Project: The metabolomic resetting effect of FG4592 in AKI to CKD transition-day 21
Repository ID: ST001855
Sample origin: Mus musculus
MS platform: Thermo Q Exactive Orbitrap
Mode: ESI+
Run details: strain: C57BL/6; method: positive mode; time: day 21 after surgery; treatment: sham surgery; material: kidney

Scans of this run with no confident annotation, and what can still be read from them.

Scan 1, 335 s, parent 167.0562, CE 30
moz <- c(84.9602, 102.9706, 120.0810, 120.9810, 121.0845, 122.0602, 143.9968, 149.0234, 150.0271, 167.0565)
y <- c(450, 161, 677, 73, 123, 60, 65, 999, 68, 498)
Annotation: Ion C6H7N4O2+, likely [M+H]+ of C6H6N4O2; structure open. The spectrum may be mixed.

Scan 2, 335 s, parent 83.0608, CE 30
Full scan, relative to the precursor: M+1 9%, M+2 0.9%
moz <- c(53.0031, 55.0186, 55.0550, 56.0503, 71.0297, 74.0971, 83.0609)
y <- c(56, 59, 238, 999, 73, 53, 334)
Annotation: Losses from the precursor: HCN to 56.0503.

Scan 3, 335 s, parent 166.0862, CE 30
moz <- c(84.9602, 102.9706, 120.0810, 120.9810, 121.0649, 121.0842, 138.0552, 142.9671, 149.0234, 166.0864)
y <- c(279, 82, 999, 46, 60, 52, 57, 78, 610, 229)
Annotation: [M+H]+ of C9H11NO2, probably Phenylalanine, NC(Cc1ccccc1)C(=O)O. The spectrum may be mixed.
Chance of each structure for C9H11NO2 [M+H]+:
  Phenylalanine, NC(Cc1ccccc1)C(=O)O, p=0.86
  something else, p=0.14
Fragment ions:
  120.0810 C8H10N+ phenylalanine immonium
  121.0649 C8H9O+ loss of CH3NO
  138.0552 C7H8NO2+ loss of C2H4
  166.0864 C9H12NO2+ (precursor)

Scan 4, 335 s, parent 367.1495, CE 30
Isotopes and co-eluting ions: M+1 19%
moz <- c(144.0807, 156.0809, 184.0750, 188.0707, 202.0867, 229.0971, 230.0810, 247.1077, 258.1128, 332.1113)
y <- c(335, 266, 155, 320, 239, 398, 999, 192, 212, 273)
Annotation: [M+H]+ of C17H22N2O7; probably 1-beta-D-Glucopyranosyl-L-tryptophan, NC(Cc1cn(C2OC(CO)C(O)C(O)C2O)c2ccccc12)C(=O)O or a near isomer.
Chance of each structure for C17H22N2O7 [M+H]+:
  Tryptophan 2-C-mannoside, NC(Cc1c(C2OC(CO)C(O)C(O)C2O)[nH]c2ccccc12)C(=O)O, p=0.30
  O=C(O)C1Cc2c([nH]c3ccccc23)C(C(O)C(O)C(O)C(O)CO)N1, p=0.12
  1-beta-D-Glucopyranosyl-L-tryptophan, NC(Cc1cn(C2OC(CO)C(O)C(O)C2O)c2ccccc12)C(=O)O, p=0.10
  something else, p=0.48
Fragment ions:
  144.0807 C10H10N+
  156.0809 C11H10N+
  188.0707 C11H10NO2+
  202.0867 C12H12NO2+
  229.0971 C13H13N2O2+
  230.0810 C13H12NO3+
  247.1077 C13H15N2O3+
  258.1128 C15H16NO3+

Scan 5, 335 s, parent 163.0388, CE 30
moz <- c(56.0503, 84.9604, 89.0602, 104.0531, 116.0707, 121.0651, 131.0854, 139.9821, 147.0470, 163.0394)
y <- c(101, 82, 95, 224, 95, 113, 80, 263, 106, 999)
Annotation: Composition C9H7O3+; not identified further. This ion alone may not settle the call. The spectrum may be mixed.

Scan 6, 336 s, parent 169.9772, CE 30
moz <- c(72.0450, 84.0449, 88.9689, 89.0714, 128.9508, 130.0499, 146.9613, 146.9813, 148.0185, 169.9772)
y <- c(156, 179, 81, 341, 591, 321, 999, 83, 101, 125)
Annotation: Probably not a sample metabolite as such: iron adduct ion, FeC4H6N2O2+.

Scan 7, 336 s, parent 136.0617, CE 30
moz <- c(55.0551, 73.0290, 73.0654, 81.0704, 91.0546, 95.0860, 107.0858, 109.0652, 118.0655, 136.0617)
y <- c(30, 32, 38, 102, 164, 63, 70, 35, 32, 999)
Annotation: Tentative composition C5H6N5+. The spectrum may be mixed.

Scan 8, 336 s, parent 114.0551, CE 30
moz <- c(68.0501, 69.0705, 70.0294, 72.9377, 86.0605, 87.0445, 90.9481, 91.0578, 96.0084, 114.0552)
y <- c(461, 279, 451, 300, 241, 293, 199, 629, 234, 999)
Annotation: Tentative composition C5H8NO2+. May be an in-source fragment. The spectrum may be mixed.
